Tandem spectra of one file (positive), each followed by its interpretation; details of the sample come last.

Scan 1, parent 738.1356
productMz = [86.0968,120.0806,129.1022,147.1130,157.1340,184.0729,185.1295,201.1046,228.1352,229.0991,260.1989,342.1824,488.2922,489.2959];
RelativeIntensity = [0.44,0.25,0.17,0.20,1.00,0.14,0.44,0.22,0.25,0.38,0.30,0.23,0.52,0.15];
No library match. No confident formula. By mass alone: 86.0968 C5H12N+. tR 285 s.

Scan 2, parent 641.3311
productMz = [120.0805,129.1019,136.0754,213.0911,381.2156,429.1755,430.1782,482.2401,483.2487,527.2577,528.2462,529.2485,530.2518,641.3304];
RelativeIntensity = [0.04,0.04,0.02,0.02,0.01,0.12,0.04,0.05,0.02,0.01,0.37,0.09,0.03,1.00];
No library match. No confident formula. By mass alone: 136.0754 C8H10NO+. tR 286 s.

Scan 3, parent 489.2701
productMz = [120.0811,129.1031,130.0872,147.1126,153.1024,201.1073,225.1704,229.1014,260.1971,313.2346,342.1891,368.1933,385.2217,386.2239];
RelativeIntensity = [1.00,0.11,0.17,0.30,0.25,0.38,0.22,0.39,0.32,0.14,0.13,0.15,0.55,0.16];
Ion formula probably C25H37N4O6+. This spectrum alone may not be enough to confirm it. tR 288 s.

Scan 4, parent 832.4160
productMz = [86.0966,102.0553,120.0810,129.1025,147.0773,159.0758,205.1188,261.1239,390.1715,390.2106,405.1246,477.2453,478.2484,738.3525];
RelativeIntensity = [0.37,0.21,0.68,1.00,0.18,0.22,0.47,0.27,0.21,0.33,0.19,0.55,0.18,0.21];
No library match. No confident formula. By mass alone: 102.0553 C4H8NO2+, 86.0966 C5H12N+. tR 289 s.

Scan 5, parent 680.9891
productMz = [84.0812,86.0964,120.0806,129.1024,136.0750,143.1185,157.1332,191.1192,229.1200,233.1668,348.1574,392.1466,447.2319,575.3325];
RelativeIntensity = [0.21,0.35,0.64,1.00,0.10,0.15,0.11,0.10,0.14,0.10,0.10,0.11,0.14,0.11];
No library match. No confident formula. By mass alone: 157.1332 C8H17N2O+, 86.0964 C5H12N+, 84.0812 C5H10N+. tR 289 s.

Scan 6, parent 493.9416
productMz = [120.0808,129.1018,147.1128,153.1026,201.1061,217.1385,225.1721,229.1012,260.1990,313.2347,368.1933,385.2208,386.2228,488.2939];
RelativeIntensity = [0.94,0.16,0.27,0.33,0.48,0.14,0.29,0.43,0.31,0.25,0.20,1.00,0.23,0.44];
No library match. No confident formula. tR 290 s.

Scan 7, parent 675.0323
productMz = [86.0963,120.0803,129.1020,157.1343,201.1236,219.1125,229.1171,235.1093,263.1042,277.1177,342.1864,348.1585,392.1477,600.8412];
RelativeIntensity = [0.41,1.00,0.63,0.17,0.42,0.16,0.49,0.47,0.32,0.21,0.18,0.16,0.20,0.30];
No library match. No confident formula. By mass alone: 86.0963 C5H12N+. tR 290 s.

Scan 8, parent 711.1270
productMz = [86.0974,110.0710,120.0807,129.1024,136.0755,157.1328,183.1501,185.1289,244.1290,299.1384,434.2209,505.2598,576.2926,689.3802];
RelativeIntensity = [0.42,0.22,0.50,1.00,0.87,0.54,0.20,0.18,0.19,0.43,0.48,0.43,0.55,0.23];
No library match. No confident formula. By mass alone: 136.0755 C8H10NO+. tR 290 s.

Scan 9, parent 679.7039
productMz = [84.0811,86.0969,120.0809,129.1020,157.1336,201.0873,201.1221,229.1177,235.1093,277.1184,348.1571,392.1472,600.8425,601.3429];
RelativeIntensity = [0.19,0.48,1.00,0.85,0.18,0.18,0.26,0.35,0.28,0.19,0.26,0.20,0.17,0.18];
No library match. Candidate ion formulas, none certain: C44H91N2O2+, score 0.31. By mass alone: 157.1336 C8H17N2O+, 86.0969 C5H12N+, 84.0811 C5H10N+. tR 291 s.

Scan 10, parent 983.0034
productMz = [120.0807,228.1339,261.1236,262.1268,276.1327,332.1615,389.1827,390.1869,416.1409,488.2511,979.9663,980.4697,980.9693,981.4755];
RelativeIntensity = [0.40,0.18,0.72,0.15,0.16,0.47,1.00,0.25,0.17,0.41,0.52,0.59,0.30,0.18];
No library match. No confident formula. tR 292 s.

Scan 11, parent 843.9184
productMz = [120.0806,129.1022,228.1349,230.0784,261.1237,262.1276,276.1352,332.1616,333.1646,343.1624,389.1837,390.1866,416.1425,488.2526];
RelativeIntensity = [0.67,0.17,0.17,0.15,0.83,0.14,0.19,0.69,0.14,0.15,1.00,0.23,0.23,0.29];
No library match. No confident formula. tR 292 s.

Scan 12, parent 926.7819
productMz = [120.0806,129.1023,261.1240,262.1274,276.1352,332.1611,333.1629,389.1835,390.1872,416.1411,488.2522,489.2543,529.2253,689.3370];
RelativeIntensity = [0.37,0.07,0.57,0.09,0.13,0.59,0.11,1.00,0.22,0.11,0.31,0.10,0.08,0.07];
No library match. No confident formula. tR 293 s.

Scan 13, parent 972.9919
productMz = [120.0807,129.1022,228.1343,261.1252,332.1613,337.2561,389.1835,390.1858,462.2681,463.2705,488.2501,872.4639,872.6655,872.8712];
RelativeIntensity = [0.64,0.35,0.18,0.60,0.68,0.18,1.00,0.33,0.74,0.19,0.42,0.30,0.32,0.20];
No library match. No confident formula. tR 296 s.

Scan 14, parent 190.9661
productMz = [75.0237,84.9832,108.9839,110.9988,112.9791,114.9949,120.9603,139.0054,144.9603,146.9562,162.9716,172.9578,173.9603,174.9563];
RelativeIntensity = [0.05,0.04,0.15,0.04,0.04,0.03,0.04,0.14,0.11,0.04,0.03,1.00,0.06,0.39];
Ion C7H5Cl2O2+, likely [M+H]+ of C7H4Cl2O2; structure open. tR 296 s.

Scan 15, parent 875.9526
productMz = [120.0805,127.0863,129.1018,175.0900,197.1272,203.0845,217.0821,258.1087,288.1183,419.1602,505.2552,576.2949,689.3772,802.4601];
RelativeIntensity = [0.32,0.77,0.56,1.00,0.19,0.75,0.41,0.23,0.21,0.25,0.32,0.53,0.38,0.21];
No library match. No confident formula. By mass alone: 127.0863 C6H11N2O+. tR 298 s.

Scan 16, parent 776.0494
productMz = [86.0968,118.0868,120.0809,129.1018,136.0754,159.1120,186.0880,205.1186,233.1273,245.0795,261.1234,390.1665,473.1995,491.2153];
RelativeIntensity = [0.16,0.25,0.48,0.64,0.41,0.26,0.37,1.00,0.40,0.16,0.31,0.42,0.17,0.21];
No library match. No confident formula. By mass alone: 136.0754 C8H10NO+, 86.0968 C5H12N+. tR 298 s.

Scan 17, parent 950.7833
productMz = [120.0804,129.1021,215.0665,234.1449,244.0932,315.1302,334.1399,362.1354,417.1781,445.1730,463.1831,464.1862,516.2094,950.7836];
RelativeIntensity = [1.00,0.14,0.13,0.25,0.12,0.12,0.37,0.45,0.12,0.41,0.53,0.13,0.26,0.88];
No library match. No confident formula. tR 300 s.

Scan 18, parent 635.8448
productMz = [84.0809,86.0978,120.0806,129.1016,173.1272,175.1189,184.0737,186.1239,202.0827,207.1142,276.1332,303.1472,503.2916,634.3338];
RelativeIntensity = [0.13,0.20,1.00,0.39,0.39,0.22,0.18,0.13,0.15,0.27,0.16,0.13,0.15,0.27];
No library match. No confident formula. By mass alone: 84.0809 C5H10N+. tR 300 s.

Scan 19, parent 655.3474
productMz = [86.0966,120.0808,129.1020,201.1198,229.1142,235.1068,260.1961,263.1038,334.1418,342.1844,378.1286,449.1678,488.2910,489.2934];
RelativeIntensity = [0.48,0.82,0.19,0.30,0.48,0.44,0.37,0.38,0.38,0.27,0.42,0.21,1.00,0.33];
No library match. No confident formula. By mass alone: 86.0966 C5H12N+. tR 301 s.

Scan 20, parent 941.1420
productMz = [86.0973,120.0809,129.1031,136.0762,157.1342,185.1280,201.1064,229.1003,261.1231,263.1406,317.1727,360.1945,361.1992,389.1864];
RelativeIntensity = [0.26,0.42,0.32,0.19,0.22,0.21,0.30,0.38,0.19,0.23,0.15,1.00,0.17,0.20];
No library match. No confident formula. tR 302 s.

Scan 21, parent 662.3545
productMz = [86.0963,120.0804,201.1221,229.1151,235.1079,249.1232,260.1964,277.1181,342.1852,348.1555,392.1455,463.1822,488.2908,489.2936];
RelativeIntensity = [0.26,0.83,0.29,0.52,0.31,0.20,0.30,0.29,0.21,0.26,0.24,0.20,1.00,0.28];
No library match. No confident formula. By mass alone: 86.0963 C5H12N+. tR 302 s.

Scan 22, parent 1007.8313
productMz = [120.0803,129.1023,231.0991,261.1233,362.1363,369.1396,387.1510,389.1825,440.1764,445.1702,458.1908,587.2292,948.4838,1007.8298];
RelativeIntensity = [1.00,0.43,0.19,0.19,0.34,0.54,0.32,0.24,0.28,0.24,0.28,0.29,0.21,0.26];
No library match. No confident formula. tR 303 s.

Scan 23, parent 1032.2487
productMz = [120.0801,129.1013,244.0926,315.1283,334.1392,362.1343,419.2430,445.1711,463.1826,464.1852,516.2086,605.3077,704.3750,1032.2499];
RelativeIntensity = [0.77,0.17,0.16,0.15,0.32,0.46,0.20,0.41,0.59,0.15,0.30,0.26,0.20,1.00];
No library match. No confident formula. tR 304 s.

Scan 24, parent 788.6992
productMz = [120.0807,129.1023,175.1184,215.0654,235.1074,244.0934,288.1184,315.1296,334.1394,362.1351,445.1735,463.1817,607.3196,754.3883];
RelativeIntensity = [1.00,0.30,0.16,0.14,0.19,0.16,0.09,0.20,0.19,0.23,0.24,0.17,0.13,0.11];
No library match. No confident formula. tR 305 s.

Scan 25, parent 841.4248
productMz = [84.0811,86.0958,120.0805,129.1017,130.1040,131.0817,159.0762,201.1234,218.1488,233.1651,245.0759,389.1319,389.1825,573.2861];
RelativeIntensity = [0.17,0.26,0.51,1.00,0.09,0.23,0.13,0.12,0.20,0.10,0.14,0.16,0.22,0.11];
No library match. No confident formula. By mass alone: 86.0958 C5H12N+, 84.0811 C5H10N+. tR 305 s.

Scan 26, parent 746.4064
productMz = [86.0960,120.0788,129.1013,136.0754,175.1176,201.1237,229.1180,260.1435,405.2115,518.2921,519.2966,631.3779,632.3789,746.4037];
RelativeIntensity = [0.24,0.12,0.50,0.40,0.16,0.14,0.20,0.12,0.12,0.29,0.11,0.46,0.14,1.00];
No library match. No confident formula. By mass alone: 136.0754 C8H10NO+, 86.0960 C5H12N+. tR 306 s.

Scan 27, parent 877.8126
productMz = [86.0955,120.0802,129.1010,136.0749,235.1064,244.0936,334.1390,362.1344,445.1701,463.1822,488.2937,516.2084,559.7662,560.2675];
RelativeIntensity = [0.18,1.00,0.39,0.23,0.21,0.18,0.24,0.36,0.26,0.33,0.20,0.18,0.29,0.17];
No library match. No confident formula. By mass alone: 86.0955 C5H12N+. tR 306 s.

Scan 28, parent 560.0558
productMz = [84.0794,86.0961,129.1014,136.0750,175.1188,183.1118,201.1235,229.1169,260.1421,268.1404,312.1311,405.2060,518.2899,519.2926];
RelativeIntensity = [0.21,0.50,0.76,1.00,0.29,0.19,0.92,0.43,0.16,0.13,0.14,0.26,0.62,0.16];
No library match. No confident formula. By mass alone: 86.0961 C5H12N+, 84.0794 C5H10N+. tR 308 s.

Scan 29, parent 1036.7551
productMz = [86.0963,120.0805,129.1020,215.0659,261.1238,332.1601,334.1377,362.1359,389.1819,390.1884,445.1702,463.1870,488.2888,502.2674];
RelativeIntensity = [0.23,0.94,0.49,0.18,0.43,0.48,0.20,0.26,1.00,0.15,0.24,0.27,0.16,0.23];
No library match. No confident formula. By mass alone: 86.0963 C5H12N+. tR 310 s.

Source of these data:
Source given for the study: food metagenome
Instrument: maXis
Extract: ethanol
Method: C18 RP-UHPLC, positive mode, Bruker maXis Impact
Food type: Catfish_cooked_NS_as_to_cooking_method
Material: african catfish
Setting: food
Dataset: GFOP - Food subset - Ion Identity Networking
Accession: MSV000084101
